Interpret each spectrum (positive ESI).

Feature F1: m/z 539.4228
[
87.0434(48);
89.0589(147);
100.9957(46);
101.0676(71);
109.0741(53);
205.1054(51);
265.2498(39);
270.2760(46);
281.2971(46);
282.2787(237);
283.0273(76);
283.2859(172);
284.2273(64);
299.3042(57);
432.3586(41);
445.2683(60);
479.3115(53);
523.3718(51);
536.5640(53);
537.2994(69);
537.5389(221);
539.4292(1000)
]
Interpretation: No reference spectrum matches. No formula scored well. Small ions: 89.0589 C4H9O2+, 87.0434 C4H7O2+. Often a marker: 89.0589 (polyethylene glycol unit); isomers are possible. Retention 553 s.

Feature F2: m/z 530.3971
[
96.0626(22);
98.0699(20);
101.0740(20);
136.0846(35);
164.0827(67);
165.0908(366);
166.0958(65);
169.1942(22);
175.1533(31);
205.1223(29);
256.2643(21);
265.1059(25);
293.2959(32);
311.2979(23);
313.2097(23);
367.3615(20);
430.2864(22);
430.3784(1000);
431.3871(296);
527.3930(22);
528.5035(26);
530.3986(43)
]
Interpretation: Tentative composition C34H53NNaO2+. This ion alone may not settle the call. Retention 554 s.

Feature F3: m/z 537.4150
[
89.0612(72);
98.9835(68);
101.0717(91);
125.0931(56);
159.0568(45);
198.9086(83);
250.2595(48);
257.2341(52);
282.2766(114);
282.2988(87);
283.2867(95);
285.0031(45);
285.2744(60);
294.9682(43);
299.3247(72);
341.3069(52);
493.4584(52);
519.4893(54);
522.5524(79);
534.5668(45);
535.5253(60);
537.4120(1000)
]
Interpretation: Tentative composition C30H58NaO6+. This ion alone may not settle the call. Retention 555 s.

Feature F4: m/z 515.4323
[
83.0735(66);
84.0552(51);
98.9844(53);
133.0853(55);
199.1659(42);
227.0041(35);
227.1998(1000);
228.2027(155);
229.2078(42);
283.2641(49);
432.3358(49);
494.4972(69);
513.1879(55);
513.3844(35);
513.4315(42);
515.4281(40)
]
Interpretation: Ion C30H59O6+, likely [M+H]+ of C30H58O6; structure open. A better scan would help confirm this. Retention 556 s.
Structure candidates for C30H58O6 [M+H]+, most likely first: 41% 2-[2-(2-dodecanoyloxyethoxy)ethoxy]ethyl dodecanoate, CCCCCCCCCCCC(=O)OCCOCCOCCOC(=O)CCCCCCCCCCC; 59% not listed

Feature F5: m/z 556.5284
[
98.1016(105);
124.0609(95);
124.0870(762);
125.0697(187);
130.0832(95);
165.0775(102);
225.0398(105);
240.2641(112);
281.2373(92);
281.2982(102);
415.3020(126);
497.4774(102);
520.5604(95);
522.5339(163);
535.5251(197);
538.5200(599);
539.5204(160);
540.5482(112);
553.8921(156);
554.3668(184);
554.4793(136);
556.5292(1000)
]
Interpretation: Assigned ions: 538.5200 C34H68NO3+, 124.0609 C3H10NO4+. Tentative composition C34H70NO4+. Retention 559 s.

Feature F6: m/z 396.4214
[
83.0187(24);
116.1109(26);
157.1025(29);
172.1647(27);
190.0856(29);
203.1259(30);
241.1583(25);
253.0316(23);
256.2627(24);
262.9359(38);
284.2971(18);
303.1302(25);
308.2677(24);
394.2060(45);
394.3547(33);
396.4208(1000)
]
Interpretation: Tentative composition C26H54NO+. A better scan would help confirm this. Retention 564 s.

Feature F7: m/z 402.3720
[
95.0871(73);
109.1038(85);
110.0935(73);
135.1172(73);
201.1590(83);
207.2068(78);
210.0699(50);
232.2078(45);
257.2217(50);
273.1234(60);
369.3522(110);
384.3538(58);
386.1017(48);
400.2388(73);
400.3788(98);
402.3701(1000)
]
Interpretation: Tentative composition C27H48NO+. A better scan would help confirm this. Retention 564 s.

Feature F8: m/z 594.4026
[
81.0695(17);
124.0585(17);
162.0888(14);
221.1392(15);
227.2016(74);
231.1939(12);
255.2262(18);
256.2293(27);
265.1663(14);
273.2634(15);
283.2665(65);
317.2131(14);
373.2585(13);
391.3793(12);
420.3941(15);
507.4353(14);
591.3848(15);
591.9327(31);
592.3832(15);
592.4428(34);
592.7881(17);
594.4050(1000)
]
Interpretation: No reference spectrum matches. No formula scored well. Small ions: 81.0695 C6H9+. Retention 569 s.

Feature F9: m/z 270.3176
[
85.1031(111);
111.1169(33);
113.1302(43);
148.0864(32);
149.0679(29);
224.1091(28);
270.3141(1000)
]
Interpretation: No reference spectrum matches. No formula scored well. Retention 573 s.

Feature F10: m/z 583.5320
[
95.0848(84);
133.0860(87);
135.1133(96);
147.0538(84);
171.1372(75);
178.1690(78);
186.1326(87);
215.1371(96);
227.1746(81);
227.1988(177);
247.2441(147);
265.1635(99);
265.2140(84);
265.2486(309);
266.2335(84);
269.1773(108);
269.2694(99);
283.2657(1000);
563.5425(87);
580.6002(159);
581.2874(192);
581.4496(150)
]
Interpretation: The ion is C36H71O5+. A better scan would help confirm this. Retention 574 s.

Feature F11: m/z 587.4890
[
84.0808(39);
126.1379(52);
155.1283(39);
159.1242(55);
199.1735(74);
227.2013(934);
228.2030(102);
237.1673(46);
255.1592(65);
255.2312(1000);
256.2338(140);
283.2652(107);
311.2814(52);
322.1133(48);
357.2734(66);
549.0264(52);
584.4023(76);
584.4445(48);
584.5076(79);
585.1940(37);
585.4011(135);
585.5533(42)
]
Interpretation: Tentative composition C34H67O7+. A better scan would help confirm this. Retention 579 s.

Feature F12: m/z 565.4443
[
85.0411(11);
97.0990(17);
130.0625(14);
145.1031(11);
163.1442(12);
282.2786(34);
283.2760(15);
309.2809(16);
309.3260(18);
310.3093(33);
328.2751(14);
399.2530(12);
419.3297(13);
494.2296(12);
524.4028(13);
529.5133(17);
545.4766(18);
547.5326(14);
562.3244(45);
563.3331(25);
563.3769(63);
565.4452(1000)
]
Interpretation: Tentative composition C32H62NaO6+. This ion alone may not settle the call. Retention 584 s.

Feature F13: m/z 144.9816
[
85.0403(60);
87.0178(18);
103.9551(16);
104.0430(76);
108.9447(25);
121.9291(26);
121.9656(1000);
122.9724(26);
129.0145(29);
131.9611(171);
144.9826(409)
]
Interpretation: Tentative composition C2H7ClO3P+. A better scan would help confirm this. Some main peaks are unassigned, so the spectrum may be mixed. Retention 593 s.

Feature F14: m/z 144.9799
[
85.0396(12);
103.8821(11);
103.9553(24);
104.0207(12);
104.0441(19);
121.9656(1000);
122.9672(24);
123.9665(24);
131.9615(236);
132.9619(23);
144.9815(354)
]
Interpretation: Reads as inorganic or metal-containing ion. Retention 609 s.

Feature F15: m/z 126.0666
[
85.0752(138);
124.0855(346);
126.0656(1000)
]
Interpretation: Tentative composition C5H8N3O+. A better scan would help confirm this. Retention 610 s.

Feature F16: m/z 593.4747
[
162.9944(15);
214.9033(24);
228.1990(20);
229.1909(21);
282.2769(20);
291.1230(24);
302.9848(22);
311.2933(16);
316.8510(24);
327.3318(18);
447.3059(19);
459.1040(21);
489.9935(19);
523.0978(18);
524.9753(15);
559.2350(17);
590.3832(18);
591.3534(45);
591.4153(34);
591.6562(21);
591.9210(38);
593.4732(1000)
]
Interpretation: Tentative composition C36H65O6+. A better scan would help confirm this. Retention 615 s.

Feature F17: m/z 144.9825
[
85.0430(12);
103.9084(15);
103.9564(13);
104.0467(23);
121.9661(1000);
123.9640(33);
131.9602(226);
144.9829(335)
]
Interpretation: Reads as inorganic or metal-containing ion. Retention 619 s.

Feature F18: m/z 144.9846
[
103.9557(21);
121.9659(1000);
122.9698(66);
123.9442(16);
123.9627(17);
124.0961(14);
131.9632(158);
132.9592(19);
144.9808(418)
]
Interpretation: Reads as inorganic or metal-containing ion. A better scan would help confirm this. Retention 621 s.

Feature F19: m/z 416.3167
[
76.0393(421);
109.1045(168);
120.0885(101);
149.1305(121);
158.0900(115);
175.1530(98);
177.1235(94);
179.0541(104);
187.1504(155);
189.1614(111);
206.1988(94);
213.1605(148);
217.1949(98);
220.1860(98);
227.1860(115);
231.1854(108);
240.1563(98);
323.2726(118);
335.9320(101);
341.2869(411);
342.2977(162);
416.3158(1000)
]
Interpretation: [M+H-H2O]+ of C26H43NO4; a weak lead is Glycolithocholic acid, CC(CCC(=O)NCC(=O)O)C1CCC2C3CCC4CC(O)CCC4(C)C3CCC12C or something close to it. Retention 623 s.

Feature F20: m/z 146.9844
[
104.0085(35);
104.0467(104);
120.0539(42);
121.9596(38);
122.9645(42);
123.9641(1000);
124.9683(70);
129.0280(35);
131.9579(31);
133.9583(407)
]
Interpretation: Reads as inorganic or metal-containing ion. Retention 623 s.

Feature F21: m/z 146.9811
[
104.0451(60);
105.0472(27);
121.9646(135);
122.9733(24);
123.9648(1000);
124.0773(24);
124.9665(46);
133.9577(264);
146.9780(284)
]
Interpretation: Reads as inorganic or metal-containing ion. Retention 624 s.

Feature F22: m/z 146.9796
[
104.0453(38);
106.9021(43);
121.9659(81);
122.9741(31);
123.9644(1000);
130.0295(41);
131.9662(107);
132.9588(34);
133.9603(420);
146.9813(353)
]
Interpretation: Reads as inorganic or metal-containing ion. Retention 625 s.

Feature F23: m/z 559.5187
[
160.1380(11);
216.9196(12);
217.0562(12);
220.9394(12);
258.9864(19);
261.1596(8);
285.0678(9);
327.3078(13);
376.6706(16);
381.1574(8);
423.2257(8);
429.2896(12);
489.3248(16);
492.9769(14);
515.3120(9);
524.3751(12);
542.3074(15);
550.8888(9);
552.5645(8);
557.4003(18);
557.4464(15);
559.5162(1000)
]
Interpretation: Tentative composition C34H68N2NaO2+. This ion alone may not settle the call. Retention 628 s.

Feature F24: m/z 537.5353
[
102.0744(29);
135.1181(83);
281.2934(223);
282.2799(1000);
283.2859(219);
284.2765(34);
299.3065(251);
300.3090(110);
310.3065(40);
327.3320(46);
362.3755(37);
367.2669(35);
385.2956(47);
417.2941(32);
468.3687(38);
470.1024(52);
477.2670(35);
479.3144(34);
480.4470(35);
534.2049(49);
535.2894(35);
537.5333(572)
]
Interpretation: Ion C34H69N2O2+, likely [M+H]+ of C34H68N2O2; structure open. A better scan would help confirm this. Retention 629 s.
Structure candidates for C34H68N2O2 [M+H]+, most likely first: 45% N-[2-(hexadecanoylamino)ethyl]hexadecanamide, CCCCCCCCCCCCCCCC(=O)NCCNC(=O)CCCCCCCCCCCCCCC; 55% not listed

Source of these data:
Species: Homo sapiens
MS platform: maXis impact HD
Preparation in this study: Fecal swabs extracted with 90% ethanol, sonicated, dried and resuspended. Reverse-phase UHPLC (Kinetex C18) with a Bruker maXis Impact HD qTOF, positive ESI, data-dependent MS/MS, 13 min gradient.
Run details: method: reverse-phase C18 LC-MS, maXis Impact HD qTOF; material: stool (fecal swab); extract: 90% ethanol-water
Dataset: American Gut Phase 1 - Metabolomics
Tags: human, stool, fecal, metabolome
